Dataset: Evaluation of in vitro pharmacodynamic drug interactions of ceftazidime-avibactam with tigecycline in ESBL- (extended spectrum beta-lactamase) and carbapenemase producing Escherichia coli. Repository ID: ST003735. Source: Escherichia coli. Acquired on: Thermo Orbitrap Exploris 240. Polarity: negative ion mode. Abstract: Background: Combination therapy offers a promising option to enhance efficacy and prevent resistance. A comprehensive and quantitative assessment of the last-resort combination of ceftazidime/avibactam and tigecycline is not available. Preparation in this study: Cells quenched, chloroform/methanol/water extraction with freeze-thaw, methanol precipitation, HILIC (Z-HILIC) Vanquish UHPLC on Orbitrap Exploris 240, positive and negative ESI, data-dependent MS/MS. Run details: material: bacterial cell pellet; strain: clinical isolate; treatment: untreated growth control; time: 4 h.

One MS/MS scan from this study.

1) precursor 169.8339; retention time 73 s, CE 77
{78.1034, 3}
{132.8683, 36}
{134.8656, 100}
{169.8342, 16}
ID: Reads as inorganic or metal-containing ion. This scan alone may not settle the call. Confidence 0.78.
